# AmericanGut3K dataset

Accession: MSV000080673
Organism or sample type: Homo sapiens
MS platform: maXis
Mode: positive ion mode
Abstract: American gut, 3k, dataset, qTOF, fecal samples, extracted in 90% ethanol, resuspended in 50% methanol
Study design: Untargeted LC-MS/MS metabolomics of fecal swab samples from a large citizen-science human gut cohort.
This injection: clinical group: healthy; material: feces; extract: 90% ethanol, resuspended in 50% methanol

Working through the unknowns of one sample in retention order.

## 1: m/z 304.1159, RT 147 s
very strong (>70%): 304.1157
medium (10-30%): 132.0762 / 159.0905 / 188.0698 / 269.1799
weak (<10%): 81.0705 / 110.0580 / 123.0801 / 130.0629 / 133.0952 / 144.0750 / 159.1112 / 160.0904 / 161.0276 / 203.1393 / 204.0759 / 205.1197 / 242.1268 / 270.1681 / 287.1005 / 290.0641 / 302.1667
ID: Tentative composition C14H19NNaO5+. Another ion of the same compound would help confirm this.

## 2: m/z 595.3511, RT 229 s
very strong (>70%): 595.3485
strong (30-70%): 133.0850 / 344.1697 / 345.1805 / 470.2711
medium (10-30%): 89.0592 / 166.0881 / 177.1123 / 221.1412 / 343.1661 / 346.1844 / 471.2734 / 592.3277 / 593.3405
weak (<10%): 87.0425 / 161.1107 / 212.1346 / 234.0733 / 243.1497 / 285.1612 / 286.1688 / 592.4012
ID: Likely formula C33H46N4O6 ([M+H]+, ion C33H47N4O6+). A better scan would help confirm this.
Peaks: 234.0733 = C10H10N4O3+• | 243.1497 = C15H19N2O+ | 285.1612 = C22H21+ | 345.1805 = C19H25N2O4+ | 595.3485 = precursor

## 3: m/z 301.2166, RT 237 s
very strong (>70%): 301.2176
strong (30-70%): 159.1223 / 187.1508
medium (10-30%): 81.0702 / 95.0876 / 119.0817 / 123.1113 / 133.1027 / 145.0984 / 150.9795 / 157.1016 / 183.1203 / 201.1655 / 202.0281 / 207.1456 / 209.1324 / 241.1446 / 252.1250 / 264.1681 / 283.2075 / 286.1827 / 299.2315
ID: Low-mass fragments fit 157.1016 C12H13+, 81.0702 C6H9+. Formula: undetermined. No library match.

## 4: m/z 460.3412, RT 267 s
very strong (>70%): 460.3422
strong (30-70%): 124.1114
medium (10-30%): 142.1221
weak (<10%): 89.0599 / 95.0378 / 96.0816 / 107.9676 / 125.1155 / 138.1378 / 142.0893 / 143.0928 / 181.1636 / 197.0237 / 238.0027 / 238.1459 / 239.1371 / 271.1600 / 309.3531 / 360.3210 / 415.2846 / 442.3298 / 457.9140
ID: Tentative composition C28H46NO4+.
Peaks: 124.1114 = C8H14N+ | 142.1221 = C8H16NO+ | 415.2846 = C26H39O4+ (loss of C2H7N) | 442.3298 = C28H44NO3+ (loss of H2O) | 460.3422 = precursor

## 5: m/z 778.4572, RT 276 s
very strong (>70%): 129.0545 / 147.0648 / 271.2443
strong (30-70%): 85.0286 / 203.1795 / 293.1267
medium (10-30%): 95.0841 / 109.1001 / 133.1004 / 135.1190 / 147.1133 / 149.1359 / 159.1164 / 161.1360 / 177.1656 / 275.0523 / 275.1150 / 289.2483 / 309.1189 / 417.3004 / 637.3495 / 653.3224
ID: Tentative composition C38H68NO15+.
Peaks: 85.0286 = C4H5O2+ | 109.1001 = C8H13+ | 129.0545 = C6H9O3+ | 133.1004 = C10H13+ | 147.0648 = C6H11O4+ | 159.1164 = C12H15+ | 203.1795 = C15H23+ | 275.1150 = C15H17NO4+• | 293.1267 = C15H19NO5+• | 417.3004 = C26H41O4+ | 653.3224 = C29H51NO15+•

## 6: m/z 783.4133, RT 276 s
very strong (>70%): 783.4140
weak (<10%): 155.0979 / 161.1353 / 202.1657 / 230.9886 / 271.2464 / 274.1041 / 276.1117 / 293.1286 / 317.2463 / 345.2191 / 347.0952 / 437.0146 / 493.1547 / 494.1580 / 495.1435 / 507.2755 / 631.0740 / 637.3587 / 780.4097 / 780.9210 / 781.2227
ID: Tentative composition C38H64NaO15+. Another ion of the same compound would help confirm this.

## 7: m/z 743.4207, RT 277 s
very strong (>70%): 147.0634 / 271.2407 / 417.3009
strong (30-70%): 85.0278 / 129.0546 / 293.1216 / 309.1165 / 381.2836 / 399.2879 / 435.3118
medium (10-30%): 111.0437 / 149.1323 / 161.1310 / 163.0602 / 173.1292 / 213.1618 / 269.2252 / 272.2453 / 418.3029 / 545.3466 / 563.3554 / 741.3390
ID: Likely formula C38H62O14 ([M+H]+, ion C38H63O14+). Likely class: Prenol lipids.
Peaks: 85.0278 = C4H5O2+ | 111.0437 = C6H7O2+ | 129.0546 = C6H9O3+ | 149.1323 = C11H17+ | 161.1310 = C12H17+ | 163.0602 = C6H11O5+ | 213.1618 = C16H21+ | 269.2252 = C20H29+ | 271.2407 = C20H31+ | 293.1216 = C12H21O8+ | 309.1165 = C12H21O9+ | 381.2836 = C19H41O7+ | 399.2879 = C26H39O3+ | 417.3009 = C26H41O4+ | 435.3118 = C26H43O5+ | 545.3466 = C32H49O7+ | 563.3554 = C32H51O8+

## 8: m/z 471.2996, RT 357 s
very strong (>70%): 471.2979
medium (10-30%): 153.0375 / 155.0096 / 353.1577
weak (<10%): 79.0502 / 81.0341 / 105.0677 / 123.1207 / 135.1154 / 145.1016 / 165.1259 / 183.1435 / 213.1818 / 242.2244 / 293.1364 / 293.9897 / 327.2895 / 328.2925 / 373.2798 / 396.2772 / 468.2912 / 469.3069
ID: Low-mass fragments fit 145.1016 C11H13+, 81.0341 C5H5O+. Formula: undetermined. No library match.

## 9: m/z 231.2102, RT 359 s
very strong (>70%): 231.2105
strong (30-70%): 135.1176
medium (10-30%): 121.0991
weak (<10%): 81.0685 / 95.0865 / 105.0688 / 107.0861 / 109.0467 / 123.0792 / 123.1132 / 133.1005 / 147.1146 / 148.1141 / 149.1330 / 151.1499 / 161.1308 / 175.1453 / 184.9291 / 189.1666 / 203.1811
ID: Tentative composition C17H27+. A better scan would help confirm this.

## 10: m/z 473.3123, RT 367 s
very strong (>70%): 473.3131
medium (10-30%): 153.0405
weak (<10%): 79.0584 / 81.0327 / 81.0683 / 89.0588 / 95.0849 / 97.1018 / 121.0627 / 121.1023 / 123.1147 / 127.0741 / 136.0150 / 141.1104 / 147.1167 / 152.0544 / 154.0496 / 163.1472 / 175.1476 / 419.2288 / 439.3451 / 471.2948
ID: Low-mass fragments fit 154.0496 C7H8NO3+, 147.1167 C11H15+, 95.0849 C7H11+, 89.0588 C4H9O2+. Formula: undetermined. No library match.

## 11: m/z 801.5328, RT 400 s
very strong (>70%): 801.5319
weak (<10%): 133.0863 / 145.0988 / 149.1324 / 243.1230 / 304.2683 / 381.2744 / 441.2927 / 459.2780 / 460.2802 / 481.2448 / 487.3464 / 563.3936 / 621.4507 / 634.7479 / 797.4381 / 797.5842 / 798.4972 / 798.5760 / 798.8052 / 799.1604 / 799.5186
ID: Low-mass fragments fit 149.1324 C11H17+, 133.0863 C6H13O3+. Formula: undetermined. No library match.

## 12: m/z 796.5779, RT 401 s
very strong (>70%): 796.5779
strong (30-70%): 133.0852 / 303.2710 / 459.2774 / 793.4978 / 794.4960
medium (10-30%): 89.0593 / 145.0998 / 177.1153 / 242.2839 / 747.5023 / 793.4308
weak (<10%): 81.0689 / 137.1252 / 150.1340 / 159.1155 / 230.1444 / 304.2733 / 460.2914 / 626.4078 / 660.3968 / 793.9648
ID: Low-mass fragments fit 89.0593 C4H9O2+, 81.0689 C6H9+. Formula: undetermined. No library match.

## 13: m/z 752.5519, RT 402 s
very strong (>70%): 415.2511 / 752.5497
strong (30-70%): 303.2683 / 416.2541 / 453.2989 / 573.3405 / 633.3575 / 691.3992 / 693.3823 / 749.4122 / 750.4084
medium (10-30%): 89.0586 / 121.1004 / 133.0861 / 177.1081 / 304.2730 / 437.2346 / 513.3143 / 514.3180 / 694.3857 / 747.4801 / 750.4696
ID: Low-mass fragments fit 133.0861 C6H13O3+, 121.1004 C9H13+, 89.0586 C4H9O2+. Formula: undetermined. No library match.

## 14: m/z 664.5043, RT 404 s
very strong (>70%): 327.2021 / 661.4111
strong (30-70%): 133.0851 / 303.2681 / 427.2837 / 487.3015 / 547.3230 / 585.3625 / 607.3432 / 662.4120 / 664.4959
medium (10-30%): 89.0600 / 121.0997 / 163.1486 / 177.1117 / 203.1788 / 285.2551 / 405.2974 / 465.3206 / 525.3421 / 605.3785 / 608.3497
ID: Low-mass fragments fit 163.1486 C12H19+, 89.0600 C4H9O2+. Formula: undetermined. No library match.

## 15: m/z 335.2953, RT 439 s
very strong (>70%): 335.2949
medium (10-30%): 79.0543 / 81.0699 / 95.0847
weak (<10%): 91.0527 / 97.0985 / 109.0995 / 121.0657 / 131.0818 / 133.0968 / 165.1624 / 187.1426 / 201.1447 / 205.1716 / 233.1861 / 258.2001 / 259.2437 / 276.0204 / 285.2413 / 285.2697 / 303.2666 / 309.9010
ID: Composition C22H39O2+; not identified further.

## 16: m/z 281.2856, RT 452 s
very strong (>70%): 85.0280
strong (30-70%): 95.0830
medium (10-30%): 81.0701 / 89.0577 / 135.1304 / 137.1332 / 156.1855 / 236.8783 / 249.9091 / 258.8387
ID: Tentative composition C19H37O+. A better scan would help confirm this. Much of the strong signal is not assigned to this ion.

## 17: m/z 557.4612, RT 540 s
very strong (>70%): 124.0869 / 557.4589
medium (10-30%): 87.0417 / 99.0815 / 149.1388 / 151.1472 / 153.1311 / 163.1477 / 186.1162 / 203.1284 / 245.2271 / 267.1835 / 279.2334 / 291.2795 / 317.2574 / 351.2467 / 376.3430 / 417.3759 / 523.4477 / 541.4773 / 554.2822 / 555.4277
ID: Low-mass fragments fit 163.1477 C12H19+, 151.1472 C11H19+, 149.1388 C5H17N4O+. Formula: undetermined. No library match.
